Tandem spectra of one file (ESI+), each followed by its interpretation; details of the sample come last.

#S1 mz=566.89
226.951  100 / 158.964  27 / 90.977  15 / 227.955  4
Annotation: Reads as inorganic or metal-containing ion. Elutes at 2.7 min.

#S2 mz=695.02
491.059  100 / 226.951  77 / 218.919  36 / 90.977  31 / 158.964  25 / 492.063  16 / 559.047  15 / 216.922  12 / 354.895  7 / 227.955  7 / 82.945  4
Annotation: Reads as inorganic or metal-containing ion. Elutes at 2.7 min.

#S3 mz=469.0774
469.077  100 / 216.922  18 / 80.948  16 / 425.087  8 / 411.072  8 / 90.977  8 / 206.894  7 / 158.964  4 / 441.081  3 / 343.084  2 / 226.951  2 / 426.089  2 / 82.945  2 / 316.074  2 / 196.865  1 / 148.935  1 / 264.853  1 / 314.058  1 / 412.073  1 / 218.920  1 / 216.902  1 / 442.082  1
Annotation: Reads as inorganic or metal-containing ion. Elutes at 2.7 min.

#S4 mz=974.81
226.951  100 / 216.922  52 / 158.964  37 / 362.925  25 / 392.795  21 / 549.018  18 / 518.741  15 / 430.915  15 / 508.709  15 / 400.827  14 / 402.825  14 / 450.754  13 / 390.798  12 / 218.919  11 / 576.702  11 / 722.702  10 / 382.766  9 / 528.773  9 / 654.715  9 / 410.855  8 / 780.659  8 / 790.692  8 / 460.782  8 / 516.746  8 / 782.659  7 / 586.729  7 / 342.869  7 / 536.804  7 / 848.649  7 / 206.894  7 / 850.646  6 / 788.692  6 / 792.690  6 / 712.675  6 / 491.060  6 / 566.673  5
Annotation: Likely salt cluster ion: C14H10O24F6Na13+. This scan alone may not settle the call. Elutes at 2.7 min.

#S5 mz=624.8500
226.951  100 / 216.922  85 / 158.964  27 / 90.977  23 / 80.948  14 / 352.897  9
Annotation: Reads as inorganic or metal-containing ion. Elutes at 2.7 min.

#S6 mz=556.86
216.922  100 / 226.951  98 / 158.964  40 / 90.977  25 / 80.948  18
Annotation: Reads as inorganic or metal-containing ion. Elutes at 2.7 min.

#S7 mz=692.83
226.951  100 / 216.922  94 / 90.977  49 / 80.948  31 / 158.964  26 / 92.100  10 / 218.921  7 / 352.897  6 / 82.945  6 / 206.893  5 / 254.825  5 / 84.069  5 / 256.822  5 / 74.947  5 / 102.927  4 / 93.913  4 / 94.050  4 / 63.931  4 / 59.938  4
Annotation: Reads as inorganic or metal-containing ion. Elutes at 2.7 min.

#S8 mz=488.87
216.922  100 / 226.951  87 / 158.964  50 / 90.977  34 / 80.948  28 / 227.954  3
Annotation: Reads as inorganic or metal-containing ion. Elutes at 2.7 min.

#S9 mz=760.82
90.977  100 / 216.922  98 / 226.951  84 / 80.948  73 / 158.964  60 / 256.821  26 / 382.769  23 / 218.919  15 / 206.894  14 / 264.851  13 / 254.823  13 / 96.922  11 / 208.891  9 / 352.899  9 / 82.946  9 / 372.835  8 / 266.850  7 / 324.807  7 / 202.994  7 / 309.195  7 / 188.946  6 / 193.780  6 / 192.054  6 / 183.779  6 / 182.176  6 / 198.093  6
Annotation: Likely salt cluster ion: C10H10O20ClNa12+. Elutes at 2.7 min.

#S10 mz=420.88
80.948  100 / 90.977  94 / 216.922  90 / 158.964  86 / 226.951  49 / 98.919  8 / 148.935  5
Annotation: Reads as inorganic or metal-containing ion. Elutes at 2.7 min.

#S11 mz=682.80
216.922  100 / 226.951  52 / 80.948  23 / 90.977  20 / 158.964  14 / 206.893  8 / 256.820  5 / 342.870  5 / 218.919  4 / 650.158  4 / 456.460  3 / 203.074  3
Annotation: Reads as inorganic or metal-containing ion. Elutes at 2.7 min.

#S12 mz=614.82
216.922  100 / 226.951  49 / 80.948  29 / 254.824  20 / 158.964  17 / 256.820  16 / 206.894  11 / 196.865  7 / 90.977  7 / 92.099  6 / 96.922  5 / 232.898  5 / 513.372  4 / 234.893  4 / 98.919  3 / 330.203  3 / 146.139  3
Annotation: Reads as inorganic or metal-containing ion. Elutes at 2.7 min.

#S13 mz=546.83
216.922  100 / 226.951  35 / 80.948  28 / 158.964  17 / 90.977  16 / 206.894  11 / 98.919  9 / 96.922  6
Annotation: Reads as inorganic or metal-containing ion. Elutes at 2.7 min.

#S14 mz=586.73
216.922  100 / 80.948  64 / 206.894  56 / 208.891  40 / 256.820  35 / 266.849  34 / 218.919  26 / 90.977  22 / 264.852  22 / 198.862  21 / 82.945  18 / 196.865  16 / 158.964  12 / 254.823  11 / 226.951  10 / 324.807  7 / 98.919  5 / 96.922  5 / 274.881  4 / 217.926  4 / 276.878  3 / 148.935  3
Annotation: Reads as inorganic or metal-containing ion. Elutes at 2.7 min.

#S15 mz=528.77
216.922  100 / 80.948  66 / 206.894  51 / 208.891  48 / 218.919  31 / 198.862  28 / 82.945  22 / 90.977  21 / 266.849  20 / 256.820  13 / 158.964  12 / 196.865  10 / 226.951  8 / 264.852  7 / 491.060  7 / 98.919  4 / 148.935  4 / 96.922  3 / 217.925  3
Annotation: Reads as inorganic or metal-containing ion. Elutes at 2.7 min.

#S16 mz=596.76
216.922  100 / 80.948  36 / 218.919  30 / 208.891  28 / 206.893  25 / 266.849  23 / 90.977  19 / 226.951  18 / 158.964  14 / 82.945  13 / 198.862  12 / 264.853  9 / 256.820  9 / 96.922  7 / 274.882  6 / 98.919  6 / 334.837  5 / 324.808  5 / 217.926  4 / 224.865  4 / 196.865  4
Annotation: Reads as inorganic or metal-containing ion. Elutes at 2.7 min.

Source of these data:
Organism or sample type: Theonella swinhoei
Mass spectrometer: Q Exactive
Preparation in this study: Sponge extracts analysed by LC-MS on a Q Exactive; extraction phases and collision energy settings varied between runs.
Material: sponge tissue
Project: Theonella swinhoei (white chemotype)
